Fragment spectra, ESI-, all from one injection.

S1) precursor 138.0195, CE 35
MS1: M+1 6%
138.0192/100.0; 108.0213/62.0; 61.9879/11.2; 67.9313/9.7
Best ion formula, uncertain: C6H4NO3-. tR 16.9 min.

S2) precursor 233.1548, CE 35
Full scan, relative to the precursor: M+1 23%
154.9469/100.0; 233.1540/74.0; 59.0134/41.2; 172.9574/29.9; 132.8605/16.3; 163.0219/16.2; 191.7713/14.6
Best ion formula, uncertain: C15H21O2-. This scan alone may not settle the call. Some main peaks are unassigned, so the spectrum may be mixed. tR 16.9 min.

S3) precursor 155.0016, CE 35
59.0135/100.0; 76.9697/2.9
Best ion formula, uncertain: C3H7O5S-. The call may need more than this one scan. The spectrum may be mixed. tR 16.9 min.
Peaks:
  59.0135 C2H3O2- (loss of CH4O3S)
Candidates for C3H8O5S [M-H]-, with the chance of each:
  LLQ, O=S(=O)(O)CC(O)CO (0.45)
  2,2-dihydroxypropane-1-sulfonic acid, CC(O)(O)CS(=O)(=O)O (0.03)
  none of these (0.52)

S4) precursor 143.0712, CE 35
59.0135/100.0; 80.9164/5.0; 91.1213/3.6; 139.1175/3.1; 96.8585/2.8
C7H11O3-; most likely C7H12O3 as [M-H]-. No structure assigned. The spectrum may be mixed. tR 16.9 min.
Peaks:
  59.0135 C2H3O2- (loss of C5H8O)

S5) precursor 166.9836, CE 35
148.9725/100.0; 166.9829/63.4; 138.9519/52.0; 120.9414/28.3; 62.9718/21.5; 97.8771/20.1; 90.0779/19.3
Reads as inorganic or metal-containing ion. This scan alone may not settle the call. The spectrum may be mixed. tR 16.9 min.

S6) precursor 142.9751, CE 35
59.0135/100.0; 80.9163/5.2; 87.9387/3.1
Best ion formula, uncertain: C2H4ClO5-. Another ion of the same compound would help confirm this. The spectrum may be mixed. tR 16.9 min.

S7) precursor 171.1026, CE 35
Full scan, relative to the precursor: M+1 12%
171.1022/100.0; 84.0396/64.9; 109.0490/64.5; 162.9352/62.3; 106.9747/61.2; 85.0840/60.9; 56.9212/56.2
Composition C9H15O3-; not identified further. This scan alone may not settle the call. Some main peaks are unassigned, so the spectrum may be mixed. tR 16.9 min.

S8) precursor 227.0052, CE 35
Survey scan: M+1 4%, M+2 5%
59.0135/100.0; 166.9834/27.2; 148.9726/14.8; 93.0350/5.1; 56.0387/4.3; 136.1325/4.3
Mass differences fit C2H4O2 to 166.9834. Formula candidates: C6H11O5S2- 0.31. tR 16.9 min.

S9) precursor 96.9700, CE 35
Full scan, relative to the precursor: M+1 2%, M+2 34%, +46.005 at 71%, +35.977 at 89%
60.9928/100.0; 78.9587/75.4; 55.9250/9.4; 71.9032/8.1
Best ion formula, uncertain: CH2ClO3-. tR 16.9 min.
Peaks:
  78.9587 CClO2- (loss of H2O)
  60.9928 CHO3- (loss of HCl)
Candidates, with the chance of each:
  chloromethanetriol, OC(O)(O)Cl as [M-H]- (0.26)
  Carbonic acid, O=C(O)O as [M+Cl]- (0.09)
  none of these (0.65)

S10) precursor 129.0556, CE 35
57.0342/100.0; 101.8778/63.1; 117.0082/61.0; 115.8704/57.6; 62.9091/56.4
Composition C6H9O3-; not identified further. Some main peaks are unassigned, so the spectrum may be mixed. tR 16.9 min.

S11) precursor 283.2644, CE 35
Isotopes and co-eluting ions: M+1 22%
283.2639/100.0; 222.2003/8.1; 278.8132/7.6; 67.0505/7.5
Best ion formula, uncertain: C18H35O2-. tR 16.9 min.

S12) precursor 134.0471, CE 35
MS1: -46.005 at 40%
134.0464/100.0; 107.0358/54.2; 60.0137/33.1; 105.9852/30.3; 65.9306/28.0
Composition C5H4N5-; not identified further. tR 16.9 min.

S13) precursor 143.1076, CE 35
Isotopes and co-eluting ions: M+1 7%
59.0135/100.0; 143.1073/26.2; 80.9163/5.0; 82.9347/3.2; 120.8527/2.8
C8H15O2-; most likely C8H16O2 as [M-H]-. No structure assigned. tR 16.9 min.
Peaks:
  143.1073 C8H15O2- (precursor)
  59.0135 C2H3O2- (loss of C6H12)
Candidates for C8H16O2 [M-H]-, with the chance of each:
  Hexyl acetate, CCCCCCOC(C)=O (0.25)
  none of these (0.75)

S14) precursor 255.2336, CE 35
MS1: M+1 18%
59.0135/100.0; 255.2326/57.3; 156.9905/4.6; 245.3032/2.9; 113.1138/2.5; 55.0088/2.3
C16H31O2-; most likely C16H32O2 as [M-H]-. No structure assigned. This scan alone may not settle the call. tR 16.9 min.
Peaks:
  255.2326 C16H31O2- (precursor)
  59.0135 C2H3O2- (loss of C14H28)
Candidates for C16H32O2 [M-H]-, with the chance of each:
  Tetradecyl acetate, CCCCCCCCCCCCCCOC(C)=O (0.22)
  none of these (0.78)

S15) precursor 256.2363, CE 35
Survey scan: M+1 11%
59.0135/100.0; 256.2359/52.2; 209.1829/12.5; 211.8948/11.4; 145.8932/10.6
Composition C16H31O2-; not identified further. What was isolated is the M+1 isotope of that ion. tR 16.9 min.

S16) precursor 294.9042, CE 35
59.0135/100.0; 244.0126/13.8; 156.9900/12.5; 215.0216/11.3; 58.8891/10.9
Reads as salt cluster ion (C4H6O8ClK2-). This scan alone may not settle the call. tR 16.9 min.

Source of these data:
Organism or sample type: Vibrio cholerae
Instrument: Thermo Fusion Orbitrap
Material: bacterial cells
Strain: N16961 background
Method: hilic neg
Run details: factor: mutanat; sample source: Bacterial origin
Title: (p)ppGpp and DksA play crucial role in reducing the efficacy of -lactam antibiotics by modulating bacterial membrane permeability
